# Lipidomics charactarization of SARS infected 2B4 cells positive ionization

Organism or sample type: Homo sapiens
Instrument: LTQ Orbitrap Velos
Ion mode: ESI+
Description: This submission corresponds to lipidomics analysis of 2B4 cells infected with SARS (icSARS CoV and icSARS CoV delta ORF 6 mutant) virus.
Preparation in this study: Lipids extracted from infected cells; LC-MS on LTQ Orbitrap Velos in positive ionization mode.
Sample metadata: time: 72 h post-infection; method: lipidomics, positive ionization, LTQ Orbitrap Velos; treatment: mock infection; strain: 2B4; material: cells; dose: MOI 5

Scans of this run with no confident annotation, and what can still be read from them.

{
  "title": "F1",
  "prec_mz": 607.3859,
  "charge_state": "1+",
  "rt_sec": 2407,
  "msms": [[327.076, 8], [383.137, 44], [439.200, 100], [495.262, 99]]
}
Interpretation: Ion C38H56O4P+, likely [M+H]+ of C38H55O4P; structure open. Likely class: Organic phosphoric acids and derivatives.
Peak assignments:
327.076 C18H16O4P+
383.137 C22H24O4P+
439.200 C26H32O4P+
495.262 C30H40O4P+
Chance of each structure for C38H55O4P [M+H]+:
CC(C)(C)c1ccc(OP(=O)(Oc2ccc(C(C)(C)C)cc2C(C)(C)C)Oc2ccc(C(C)(C)C)cc2C(C)(C)C)cc1 (in silico), p=0.16
(2-tert-butylphenyl) bis(2,4-ditert-butylphenyl) phosphate, CC(C)(C)c1ccc(OP(=O)(Oc2ccccc2C(C)(C)C)Oc2ccc(C(C)(C)C)cc2C(C)(C)C)c(C(C)(C)C)c1, p=0.04
other, p=0.80

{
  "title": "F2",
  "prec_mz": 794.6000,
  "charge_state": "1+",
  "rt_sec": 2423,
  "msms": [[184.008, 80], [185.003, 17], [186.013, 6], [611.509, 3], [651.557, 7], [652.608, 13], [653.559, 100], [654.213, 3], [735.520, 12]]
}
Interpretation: Ion formula probably C46H85NO7P+. This scan alone may not settle the call.

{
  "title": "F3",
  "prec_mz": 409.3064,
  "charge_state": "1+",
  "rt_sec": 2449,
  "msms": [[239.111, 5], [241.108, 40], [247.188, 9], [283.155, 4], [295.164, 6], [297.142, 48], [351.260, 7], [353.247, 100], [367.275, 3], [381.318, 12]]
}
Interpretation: Ion formula probably C28H41O2+. This scan alone may not settle the call.

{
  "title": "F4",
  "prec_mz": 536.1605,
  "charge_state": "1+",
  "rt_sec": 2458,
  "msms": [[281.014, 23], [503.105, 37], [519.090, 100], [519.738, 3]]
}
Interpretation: Likely siloxane background ion. This scan alone may not settle the call.

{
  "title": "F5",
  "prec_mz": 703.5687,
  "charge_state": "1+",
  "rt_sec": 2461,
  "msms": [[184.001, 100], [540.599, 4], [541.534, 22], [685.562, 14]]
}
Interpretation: Ion formula C39H80N2O6P+; adduct and structure open.

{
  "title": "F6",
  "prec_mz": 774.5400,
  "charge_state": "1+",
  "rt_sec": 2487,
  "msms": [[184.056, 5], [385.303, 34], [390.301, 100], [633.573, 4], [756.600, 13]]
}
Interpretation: Ion formula probably C45H77NO7P+. Likely class: Glycerophospholipids. This scan alone may not settle the call.

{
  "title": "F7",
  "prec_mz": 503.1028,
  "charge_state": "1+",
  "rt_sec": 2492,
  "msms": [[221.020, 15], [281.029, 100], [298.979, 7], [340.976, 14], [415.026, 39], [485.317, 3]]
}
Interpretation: Likely siloxane background ion. This scan alone may not settle the call.

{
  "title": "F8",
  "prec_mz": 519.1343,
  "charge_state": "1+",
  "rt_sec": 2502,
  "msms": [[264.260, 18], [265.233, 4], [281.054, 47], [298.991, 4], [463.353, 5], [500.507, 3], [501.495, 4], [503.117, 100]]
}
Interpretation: Likely siloxane background ion. This scan alone may not settle the call.

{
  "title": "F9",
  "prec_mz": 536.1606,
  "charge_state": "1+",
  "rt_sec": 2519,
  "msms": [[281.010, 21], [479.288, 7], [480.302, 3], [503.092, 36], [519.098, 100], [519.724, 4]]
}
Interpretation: Likely siloxane background ion. This scan alone may not settle the call.

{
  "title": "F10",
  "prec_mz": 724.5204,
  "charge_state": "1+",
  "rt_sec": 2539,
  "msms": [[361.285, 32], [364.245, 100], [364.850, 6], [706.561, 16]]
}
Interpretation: Ion formula probably C41H75NO7P+. This scan alone may not settle the call.
Peak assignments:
364.245 C21H34NO4+

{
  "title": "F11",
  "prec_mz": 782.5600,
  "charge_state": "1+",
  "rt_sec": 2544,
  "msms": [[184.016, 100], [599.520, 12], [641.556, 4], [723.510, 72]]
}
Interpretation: Ion formula probably C42H82NNaO8P+. This scan alone may not settle the call.

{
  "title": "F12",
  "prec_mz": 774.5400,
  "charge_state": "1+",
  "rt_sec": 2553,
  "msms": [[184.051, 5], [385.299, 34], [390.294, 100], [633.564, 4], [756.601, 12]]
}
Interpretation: Ion formula probably C45H77NO7P+. This scan alone may not settle the call.

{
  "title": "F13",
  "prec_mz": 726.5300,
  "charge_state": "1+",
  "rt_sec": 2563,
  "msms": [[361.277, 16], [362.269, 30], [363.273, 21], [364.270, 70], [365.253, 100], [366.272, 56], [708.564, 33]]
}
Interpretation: Ion formula probably C41H75NO7P+. The selected precursor is its M+2 isotope peak.

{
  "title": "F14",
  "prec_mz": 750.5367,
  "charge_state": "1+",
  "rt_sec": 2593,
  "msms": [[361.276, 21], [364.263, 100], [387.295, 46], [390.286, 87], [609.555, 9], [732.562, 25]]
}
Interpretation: Ion formula probably C43H77NO7P+. This scan alone may not settle the call.

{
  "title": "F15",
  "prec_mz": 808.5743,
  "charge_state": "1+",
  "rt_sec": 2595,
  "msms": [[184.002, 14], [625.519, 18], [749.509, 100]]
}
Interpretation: Ion formula probably C44H84NNaO8P+.

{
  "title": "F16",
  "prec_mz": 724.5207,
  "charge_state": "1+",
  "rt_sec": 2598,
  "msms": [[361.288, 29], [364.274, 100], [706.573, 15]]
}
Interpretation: Ion formula probably C41H75NO7P+. This scan alone may not settle the call.
Peak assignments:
361.288 C27H37+

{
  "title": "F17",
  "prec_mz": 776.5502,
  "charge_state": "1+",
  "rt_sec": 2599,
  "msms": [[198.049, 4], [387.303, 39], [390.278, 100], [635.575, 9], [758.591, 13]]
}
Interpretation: Ion formula probably C45H79NO7P+. This scan alone may not settle the call.

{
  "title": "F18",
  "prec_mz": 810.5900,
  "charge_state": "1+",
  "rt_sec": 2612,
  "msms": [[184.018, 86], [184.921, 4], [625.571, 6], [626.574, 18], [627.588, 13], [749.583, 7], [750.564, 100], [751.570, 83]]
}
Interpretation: Ion formula probably C46H85NO8P+. This scan alone may not settle the call. Much of the strong signal is not assigned to this ion.

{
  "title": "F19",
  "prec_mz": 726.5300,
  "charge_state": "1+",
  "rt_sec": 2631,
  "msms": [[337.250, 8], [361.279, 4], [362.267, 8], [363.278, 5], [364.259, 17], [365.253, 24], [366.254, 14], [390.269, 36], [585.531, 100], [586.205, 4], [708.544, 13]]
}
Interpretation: Ion formula probably C41H75NO7P+. The selected precursor is its M+2 isotope peak.
